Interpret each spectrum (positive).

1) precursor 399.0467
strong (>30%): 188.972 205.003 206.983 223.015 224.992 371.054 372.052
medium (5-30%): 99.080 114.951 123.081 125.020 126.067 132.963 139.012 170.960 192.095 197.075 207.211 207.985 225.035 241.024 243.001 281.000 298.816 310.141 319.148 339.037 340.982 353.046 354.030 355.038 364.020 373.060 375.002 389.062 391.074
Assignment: Precursor loses C6H8O6 to 223.015. Small ions: 123.081 C8H11O+. RT = 4.6 min

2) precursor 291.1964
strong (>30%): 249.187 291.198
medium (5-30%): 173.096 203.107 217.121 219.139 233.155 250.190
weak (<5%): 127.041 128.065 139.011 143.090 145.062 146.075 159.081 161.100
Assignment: The ion is C18H27O3+. A better scan would help confirm this. RT = 4.7 min.
Peak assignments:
  291.198 = C18H27O3+ (precursor)
  249.187 = C16H25O2+ loss of C2H2O
  233.155 = C15H21O2+ loss of C3H6O
  219.139 = C14H19O2+ loss of C4H8O
  203.107 = C13H15O2+ loss of C5H12O
  173.096 = C12H13O+ loss of C6H14O2
Chance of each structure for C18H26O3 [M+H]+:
  Octinoxate, CCCCC(CC)COC(=O)C=Cc1ccc(OC)cc1 9%
  COc1cc(C)c(OC(C)=O)c2c1C(C)CCC2C(C)C 3%
  other 88%

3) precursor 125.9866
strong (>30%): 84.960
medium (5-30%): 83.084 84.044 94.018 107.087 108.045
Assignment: Reads as calcium adduct ion (CaC3H4NO2+). RT = 4.7 min

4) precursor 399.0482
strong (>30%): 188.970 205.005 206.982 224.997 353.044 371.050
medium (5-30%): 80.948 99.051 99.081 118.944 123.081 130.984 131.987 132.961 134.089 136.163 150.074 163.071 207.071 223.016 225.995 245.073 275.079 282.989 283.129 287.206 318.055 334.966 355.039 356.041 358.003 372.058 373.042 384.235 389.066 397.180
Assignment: Precursor loses HNCO to 356.041, CH2O2 to 353.044, C6H8O6 to 223.016. Small ions: 123.081 C8H11O+. RT = 4.7 min

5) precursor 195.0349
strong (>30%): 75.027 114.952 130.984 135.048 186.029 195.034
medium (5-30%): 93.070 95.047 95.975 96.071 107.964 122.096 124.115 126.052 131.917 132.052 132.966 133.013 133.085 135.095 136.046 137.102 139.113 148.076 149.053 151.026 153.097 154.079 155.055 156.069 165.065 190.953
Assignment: No annotation. RT = 4.6 min

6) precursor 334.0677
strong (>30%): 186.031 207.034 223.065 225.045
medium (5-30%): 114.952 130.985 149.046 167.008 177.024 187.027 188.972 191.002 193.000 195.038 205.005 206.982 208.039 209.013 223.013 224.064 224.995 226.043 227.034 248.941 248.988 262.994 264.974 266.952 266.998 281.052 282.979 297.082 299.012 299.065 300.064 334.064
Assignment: Reads as siloxane background ion. RT = 4.5 min

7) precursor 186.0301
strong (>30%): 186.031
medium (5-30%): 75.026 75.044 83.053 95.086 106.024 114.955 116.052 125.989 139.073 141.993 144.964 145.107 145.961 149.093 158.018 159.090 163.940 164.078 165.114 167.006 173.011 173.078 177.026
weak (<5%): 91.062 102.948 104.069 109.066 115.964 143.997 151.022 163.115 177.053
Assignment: Unknown. RT = 4.6 min

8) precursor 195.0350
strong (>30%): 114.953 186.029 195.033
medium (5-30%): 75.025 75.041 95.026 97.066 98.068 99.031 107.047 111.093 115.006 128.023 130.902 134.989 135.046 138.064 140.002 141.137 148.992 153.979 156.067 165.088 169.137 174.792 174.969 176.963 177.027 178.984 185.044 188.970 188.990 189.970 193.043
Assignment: Small ions: 97.066 C6H9O+. RT = 4.6 min

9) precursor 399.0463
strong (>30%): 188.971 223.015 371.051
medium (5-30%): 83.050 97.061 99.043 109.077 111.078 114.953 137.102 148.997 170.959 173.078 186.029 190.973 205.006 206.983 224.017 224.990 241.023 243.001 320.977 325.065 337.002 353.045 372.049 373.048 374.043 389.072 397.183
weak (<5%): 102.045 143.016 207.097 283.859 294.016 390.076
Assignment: Precursor loses CO to 371.051, C6H8O6 to 223.015. Small ions: 109.077 C6H9N2+, 83.050 C5H7O+. RT = 4.6 min

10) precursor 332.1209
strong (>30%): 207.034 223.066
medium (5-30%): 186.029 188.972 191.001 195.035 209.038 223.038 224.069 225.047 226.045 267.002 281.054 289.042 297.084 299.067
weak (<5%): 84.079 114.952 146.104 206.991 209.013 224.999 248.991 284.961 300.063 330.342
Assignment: Reads as siloxane background ion. RT = 4.6 min

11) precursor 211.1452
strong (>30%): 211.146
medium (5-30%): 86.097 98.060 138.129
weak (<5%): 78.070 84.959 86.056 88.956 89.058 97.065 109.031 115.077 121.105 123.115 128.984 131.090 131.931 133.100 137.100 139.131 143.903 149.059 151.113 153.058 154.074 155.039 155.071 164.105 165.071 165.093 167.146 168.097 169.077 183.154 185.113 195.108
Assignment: Small ions: 97.065 C6H9O+, 86.097 C5H12N+. Commonly read as 86.097 (leucine or isoleucine immonium), though other structures fit. RT = 4.4 min

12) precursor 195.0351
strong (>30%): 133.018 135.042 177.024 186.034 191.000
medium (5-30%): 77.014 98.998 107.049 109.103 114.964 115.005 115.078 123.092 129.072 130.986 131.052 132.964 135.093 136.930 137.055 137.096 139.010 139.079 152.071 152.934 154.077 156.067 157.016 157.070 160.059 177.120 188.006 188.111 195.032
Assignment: Precursor loses H2O to 177.024, SO3 to 115.078. RT = 4.6 min

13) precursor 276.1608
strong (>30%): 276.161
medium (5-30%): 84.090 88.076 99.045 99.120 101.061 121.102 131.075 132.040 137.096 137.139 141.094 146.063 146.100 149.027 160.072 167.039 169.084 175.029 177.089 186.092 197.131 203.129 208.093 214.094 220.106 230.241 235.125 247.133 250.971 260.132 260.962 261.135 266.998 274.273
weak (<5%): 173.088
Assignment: The ion is C16H22NO3+. A better scan would help confirm this. RT = 4.7 min

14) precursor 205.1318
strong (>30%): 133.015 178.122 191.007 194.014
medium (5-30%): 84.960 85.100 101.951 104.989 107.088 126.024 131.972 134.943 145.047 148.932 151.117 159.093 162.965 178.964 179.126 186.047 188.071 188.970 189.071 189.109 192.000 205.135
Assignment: Best ion formula, uncertain: C10H18N2NaO+. The call may need more than this one scan. Some main peaks are unassigned, so the spectrum may be mixed. RT = 4.7 min

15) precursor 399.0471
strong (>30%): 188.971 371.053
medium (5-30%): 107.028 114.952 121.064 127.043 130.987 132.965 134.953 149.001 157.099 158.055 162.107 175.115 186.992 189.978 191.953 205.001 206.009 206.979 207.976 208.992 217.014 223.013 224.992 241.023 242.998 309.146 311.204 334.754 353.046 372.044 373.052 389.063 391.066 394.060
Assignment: Precursor loses CO to 371.053, C6H8O6 to 223.013. RT = 4.6 min

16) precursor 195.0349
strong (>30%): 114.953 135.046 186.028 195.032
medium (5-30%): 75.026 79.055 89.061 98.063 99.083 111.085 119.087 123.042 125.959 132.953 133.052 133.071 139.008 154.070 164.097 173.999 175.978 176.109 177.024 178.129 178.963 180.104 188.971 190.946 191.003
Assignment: Precursor loses H2O to 177.024. Small ions: 89.061 C4H9O2+, 79.055 C6H7+. RT = 4.6 min

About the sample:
Source: Eggerthella lenta
Acquired on: maXis
Preparation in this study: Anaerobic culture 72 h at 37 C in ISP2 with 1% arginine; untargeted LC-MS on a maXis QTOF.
Sample metadata: time: 72 h; method: maXis; setting: anaerobic, 37 C; strain: CC75D52; medium: ISP2 with 1% arginine
Project: UCSF E lenta cultures of 30 isolates
Accession: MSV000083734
